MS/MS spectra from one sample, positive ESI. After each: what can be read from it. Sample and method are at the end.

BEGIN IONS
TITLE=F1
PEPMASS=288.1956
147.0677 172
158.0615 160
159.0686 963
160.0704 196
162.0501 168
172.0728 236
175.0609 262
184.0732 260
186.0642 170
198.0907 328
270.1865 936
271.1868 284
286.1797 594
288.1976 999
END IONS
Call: Ion formula C18H26NO2+; adduct and structure open. RT 3.9 min.

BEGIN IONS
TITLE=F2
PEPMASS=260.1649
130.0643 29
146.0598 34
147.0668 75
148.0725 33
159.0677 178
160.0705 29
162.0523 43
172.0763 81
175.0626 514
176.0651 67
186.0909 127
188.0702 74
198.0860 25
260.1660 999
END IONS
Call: Likely calcium adduct ion: CaC15H26N+. RT 3.5 min.

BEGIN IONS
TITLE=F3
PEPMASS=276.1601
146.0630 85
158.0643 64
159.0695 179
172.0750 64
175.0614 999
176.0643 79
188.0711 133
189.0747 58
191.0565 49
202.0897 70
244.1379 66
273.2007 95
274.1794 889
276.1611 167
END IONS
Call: Likely formula C16H21NO3 ([M+H]+, ion C16H22NO3+). Class: Quinolines and derivatives. RT 4.1 min.
Candidates, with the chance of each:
  2-heptyl-1,3-dihydroxyquinolin-4-one, CCCCCCCc1c(O)c(=O)c2ccccc2n1O as [M+H]+: 14%
  1-hydroxy-2-(7-hydroxyheptyl)quinolin-1-ium-4-ol, OCCCCCCCc1cc(O)c2ccccc2[n+]1O as [M+H]+: 11%
  3-hydroxy-2-(7-hydroxyheptyl)-1H-quinolin-4-one, OCCCCCCCc1nc2ccccc2c(O)c1O as [M+H]+ (in silico): 11%
  none of these: 64%
Peaks:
  m/z 276.1611 C16H22NO3+ precursor
  m/z 188.0711 C11H10NO2+ (C5H12O lost)
  m/z 172.0750 C11H10NO+

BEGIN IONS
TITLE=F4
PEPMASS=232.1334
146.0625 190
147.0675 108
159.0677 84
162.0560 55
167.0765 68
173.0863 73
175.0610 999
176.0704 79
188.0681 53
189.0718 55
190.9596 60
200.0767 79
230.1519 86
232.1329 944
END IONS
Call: Likely formula C14H17NO2 ([M+H]+, ion C14H18NO2+). Class: Quinolines and derivatives. A better scan would help confirm this. RT 3.6 min.
Peaks:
  m/z 232.1329 C14H18NO2+ precursor
  m/z 176.0704 C10H10NO2+ (C4H8 lost)
  m/z 162.0560 C9H8NO2+ (C5H10 lost)

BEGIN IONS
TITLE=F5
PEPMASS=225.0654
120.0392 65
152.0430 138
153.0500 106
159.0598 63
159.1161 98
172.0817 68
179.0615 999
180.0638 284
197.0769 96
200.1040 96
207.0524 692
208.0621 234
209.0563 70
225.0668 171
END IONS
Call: [M+H]+ of C13H8N2O2; best candidate, uncertain: phenazine-1-carboxylic acid, O=C(O)c1cccc2nc3ccccc3nc12. A better scan would help confirm this. RT 3.5 min.
Candidates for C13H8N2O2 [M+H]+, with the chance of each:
  phenazine-1-carboxylic acid, O=C(O)c1cccc2nc3ccccc3nc12: 57%
  none of these: 43%
Peaks:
  m/z 225.0668 C13H9N2O2+ precursor
  m/z 179.0615 C12H7N2+ (CH2O2 lost)

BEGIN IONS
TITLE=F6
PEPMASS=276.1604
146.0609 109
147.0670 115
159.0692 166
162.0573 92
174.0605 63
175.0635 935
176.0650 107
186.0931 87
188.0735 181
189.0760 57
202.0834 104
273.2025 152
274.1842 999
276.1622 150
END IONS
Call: Likely formula C16H21NO3 ([M+H]+, ion C16H22NO3+). RT 4.3 min.

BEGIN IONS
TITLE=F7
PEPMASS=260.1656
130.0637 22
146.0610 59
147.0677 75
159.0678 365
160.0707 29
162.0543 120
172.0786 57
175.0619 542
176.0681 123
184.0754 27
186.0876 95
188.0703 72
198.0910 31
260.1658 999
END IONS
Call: Likely calcium adduct ion: CaC15H26N+. RT 3.7 min.

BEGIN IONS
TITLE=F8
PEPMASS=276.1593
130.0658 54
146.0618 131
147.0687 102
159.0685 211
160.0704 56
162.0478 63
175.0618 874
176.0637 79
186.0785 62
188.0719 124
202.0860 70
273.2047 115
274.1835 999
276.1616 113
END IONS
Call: Likely formula C16H21NO3 ([M+H]+, ion C16H22NO3+). Class: Quinolines and derivatives. A better scan would help confirm this. RT 4.2 min.
Candidates, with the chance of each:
  2-heptyl-1,3-dihydroxyquinolin-4-one, CCCCCCCc1c(O)c(=O)c2ccccc2n1O as [M+H]+: 13%
  1-hydroxy-2-(7-hydroxyheptyl)quinolin-1-ium-4-ol, OCCCCCCCc1cc(O)c2ccccc2[n+]1O as [M+H]+: 10%
  3-hydroxy-2-(7-hydroxyheptyl)-1H-quinolin-4-one, OCCCCCCCc1nc2ccccc2c(O)c1O as [M+H]+ (in silico): 9%
  none of these: 68%
Peaks:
  m/z 276.1616 C16H22NO3+ precursor
  m/z 202.0860 C12H12NO2+ (C4H10O lost)
  m/z 188.0719 C11H10NO2+ (C5H12O lost)
  m/z 146.0618 C9H8NO+
  m/z 130.0658 C9H8N+

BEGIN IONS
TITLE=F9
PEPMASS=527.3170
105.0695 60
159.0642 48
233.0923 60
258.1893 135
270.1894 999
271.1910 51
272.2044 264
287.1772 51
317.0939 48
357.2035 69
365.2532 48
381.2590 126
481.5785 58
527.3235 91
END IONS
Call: Best ion formula, uncertain: C26H48NaO9+. A better scan would help confirm this. Much of the strong signal is not assigned to this ion. RT 4.3 min.

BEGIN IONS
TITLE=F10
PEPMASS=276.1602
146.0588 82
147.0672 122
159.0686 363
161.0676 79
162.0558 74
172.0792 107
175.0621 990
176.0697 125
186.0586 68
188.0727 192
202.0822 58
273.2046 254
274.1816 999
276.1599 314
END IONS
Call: Best ion formula, uncertain: C16H22NO3+. A better scan would help confirm this. RT 4.2 min.
Candidates, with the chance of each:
  2-heptyl-1,3-dihydroxyquinolin-4-one, CCCCCCCc1c(O)c(=O)c2ccccc2n1O as [M+H]+: 8%
  1-hydroxy-2-(7-hydroxyheptyl)quinolin-1-ium-4-ol, OCCCCCCCc1cc(O)c2ccccc2[n+]1O as [M+H]+: 6%
  3-hydroxy-2-(7-hydroxyheptyl)-1H-quinolin-4-one, OCCCCCCCc1nc2ccccc2c(O)c1O as [M+H]+ (in silico): 6%
  none of these: 80%
Peaks:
  m/z 276.1599 C16H22NO3+ precursor
  m/z 188.0727 C11H10NO2+ (C5H12O lost)
  m/z 176.0697 C10H10NO2+
  m/z 162.0558 C9H8NO2+
  m/z 146.0588 C9H8NO+

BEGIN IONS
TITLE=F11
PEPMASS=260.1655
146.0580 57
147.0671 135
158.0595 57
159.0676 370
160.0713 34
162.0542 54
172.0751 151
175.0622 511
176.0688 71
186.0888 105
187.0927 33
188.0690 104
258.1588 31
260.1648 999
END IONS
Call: Likely calcium adduct ion: CaC15H26N+. RT 3.7 min.

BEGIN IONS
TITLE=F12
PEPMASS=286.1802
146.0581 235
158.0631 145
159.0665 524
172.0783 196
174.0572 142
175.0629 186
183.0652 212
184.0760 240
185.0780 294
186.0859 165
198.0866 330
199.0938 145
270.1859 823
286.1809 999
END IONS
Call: Ion formula C18H24NO2+; adduct and structure open. RT 3.8 min.

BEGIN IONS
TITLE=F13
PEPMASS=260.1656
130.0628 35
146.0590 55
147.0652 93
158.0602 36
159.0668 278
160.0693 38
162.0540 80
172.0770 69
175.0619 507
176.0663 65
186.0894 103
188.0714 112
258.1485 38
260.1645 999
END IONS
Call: Likely calcium adduct ion: CaC15H26N+. RT 3.7 min.

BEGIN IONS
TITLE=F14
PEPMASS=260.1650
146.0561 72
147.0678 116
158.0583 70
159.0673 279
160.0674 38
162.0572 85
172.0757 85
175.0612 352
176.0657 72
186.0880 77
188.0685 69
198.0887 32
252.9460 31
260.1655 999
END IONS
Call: Likely calcium adduct ion: CaC15H26N+. RT 3.5 min.

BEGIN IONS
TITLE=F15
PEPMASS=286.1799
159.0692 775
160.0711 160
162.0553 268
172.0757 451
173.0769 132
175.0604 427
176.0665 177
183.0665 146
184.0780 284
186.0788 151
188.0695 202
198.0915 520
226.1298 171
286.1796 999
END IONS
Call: [M+H]+ of C18H23NO2; best candidate, uncertain: 1-hydroxy-2-(non-1-en-1-yl)quinolin-4-one, CCCCCCCC=Cc1cc(=O)c2ccccc2n1O. RT 4.1 min.
Candidates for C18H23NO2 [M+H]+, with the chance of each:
  1-hydroxy-2-(non-1-en-1-yl)quinolin-4-one, CCCCCCCC=Cc1cc(=O)c2ccccc2n1O: 57%
  CCCCCC=CCc1c(C)c(O)c2ccccc2[n+]1[O-]: 15%
  none of these: 28%
Peaks:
  m/z 286.1796 C18H24NO2+ precursor
  m/z 198.0915 C13H12NO+ (C5H12O lost)
  m/z 188.0695 C11H10NO2+ (C7H14 lost)
  m/z 172.0757 C11H10NO+
  m/z 162.0553 C9H8NO2+

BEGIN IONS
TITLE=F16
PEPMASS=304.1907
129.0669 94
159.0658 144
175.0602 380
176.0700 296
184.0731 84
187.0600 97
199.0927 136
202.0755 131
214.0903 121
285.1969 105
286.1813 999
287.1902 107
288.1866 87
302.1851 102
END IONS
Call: Best ion formula, uncertain: C18H26NO3+. RT 4.1 min.
Peaks:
  m/z 286.1813 C18H24NO2+ (H2O lost)
  m/z 176.0700 C10H10NO2+

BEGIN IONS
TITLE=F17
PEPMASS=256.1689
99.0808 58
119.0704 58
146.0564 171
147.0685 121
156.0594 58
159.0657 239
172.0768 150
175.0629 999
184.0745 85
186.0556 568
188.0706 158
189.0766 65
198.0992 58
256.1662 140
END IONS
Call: Best ion formula, uncertain: C17H22NO+. A better scan would help confirm this. Much of the strong signal is not assigned to this ion. RT 4.2 min.

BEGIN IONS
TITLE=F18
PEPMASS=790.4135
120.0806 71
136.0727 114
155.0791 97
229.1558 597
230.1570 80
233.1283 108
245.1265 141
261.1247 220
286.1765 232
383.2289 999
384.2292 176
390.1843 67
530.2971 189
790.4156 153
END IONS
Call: [M+H]+ of C41H55N7O9; a weak lead is CCC(C)C(NC(=O)C1CCCN1C(=O)CNC(=O)C1CCCN1C(=O)C(Cc1ccccc1)NC(=O)C1CCCN1C(=O)C(N)Cc1ccc(O)cc1)C(=O)O or something close to it. RT 3.1 min.
Candidates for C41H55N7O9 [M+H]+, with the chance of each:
  CCC(C)C(NC(=O)C1CCCN1C(=O)CNC(=O)C1CCCN1C(=O)C(Cc1ccccc1)NC(=O)C1CCCN1C(=O)C(N)Cc1ccc(O)cc1)C(=O)O: 62%
  CC(C)CC(NC(=O)C1CCCN1C(=O)CNC(=O)C1CCCN1C(=O)C(Cc1ccccc1)NC(=O)C1CCCN1C(=O)C(N)Cc1ccc(O)cc1)C(=O)O (in silico): 3%
  none of these: 35%
Peaks:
  m/z 790.4156 C41H56N7O9+ precursor
  m/z 233.1283 C13H17N2O2+
  m/z 229.1558 C11H21N2O3+
  m/z 136.0727 C3H10N3O3+
  m/z 120.0806 C8H10N+

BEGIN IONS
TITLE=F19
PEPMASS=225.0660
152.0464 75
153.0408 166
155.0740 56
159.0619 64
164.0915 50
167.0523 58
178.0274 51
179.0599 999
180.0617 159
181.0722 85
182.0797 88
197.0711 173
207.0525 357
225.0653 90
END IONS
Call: [M+H]+ of C13H8N2O2, probably phenazine-1-carboxylic acid, O=C(O)c1cccc2nc3ccccc3nc12. A better scan would help confirm this. RT 3.2 min.
Candidates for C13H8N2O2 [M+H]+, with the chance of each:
  phenazine-1-carboxylic acid, O=C(O)c1cccc2nc3ccccc3nc12: 75%
  none of these: 25%
Peaks:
  m/z 225.0653 C13H9N2O2+ precursor
  m/z 197.0711 C12H9N2O+ (CO lost)
  m/z 179.0599 C12H7N2+ (CH2O2 lost)

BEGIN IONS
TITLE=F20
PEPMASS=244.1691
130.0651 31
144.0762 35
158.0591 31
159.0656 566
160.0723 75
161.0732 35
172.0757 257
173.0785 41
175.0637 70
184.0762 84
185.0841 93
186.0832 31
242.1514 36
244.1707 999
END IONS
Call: Ion formula C16H22NO+; adduct and structure open. RT 3.8 min.

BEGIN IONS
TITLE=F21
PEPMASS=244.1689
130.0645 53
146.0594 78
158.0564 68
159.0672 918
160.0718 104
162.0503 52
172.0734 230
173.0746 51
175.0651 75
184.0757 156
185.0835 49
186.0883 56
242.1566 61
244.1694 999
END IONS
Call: [M+H]+ of C16H21NO, probably HHQ, CCCCCCCc1cc(=O)c2ccccc2[nH]1. Class: Quinolines and derivatives. RT 3.8 min.
Candidates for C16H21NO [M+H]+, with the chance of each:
  HHQ, CCCCCCCc1cc(=O)c2ccccc2[nH]1: 89%
  none of these: 11%
Peaks:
  m/z 244.1694 C16H22NO+ precursor
  m/z 146.0594 C9H8NO+ (piece *c1cc(=O)c2ccccc2[nH]1)
  m/z 130.0645 C9H8N+

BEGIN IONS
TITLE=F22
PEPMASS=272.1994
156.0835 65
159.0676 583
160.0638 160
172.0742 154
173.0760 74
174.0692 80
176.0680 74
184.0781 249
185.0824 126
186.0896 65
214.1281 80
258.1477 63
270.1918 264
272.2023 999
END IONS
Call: [M+H]+ of C18H25NO; a weak lead is 2-Nonylquinolin-4(1h)-One, CCCCCCCCCc1cc(=O)c2ccccc2[nH]1 or something close to it. RT 3.5 min.

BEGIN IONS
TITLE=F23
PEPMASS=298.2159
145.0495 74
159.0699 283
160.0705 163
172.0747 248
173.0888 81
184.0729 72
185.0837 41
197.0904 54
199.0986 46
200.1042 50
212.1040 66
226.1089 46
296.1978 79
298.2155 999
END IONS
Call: Best ion formula, uncertain: C20H28NO+. A better scan would help confirm this. RT 4.3 min.

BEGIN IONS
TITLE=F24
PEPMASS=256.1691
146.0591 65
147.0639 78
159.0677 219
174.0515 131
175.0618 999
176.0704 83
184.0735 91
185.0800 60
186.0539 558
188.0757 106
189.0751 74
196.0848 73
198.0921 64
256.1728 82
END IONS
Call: Best ion formula, uncertain: C17H22NO+. A better scan would help confirm this. Much of the strong signal is not assigned to this ion. RT 4.2 min.

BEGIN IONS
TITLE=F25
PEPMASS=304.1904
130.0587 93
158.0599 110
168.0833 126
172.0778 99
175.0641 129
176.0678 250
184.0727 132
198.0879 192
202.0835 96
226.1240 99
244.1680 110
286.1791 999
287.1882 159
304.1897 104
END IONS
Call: Best ion formula, uncertain: C18H26NO3+. RT 3.9 min.
Peaks:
  m/z 304.1897 C18H26NO3+ precursor
  m/z 286.1791 C18H24NO2+ (H2O lost)
  m/z 244.1680 C16H22NO+ (C2H4O2 lost)
  m/z 226.1240 C15H16NO+ (C3H10O2 lost)
  m/z 158.0599 C10H8NO+

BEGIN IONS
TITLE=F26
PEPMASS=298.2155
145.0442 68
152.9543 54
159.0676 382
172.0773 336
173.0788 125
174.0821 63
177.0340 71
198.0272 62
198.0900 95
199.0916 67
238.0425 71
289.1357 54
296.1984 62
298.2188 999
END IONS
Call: Likely formula C20H27NO ([M+H]+, ion C20H28NO+). RT 4.3 min.

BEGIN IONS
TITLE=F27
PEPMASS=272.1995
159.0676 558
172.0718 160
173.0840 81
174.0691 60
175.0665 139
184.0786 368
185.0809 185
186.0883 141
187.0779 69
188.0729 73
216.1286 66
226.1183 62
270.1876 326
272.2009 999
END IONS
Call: Likely formula C18H25NO ([M+H]+, ion C18H26NO+). RT 3.6 min.

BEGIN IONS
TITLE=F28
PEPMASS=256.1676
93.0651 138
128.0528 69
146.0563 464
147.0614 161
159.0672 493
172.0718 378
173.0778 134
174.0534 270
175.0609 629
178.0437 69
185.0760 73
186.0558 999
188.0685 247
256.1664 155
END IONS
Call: Likely calcium adduct ion: CaC13H28O2+. RT 4.2 min.

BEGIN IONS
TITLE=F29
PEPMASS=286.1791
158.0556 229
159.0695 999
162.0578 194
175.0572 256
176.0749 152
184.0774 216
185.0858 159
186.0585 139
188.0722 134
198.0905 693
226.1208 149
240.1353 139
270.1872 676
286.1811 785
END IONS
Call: Best ion formula, uncertain: C18H24NO2+. A better scan would help confirm this. RT 3.8 min.

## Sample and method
Organism: Pseudomonas aeruginosa
Instrument: microTOF LC
Genotype: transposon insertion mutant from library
Strain: PA14
Extract: ethyl acetate/methanol
Dataset: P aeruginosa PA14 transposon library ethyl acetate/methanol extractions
Tags: proteomics
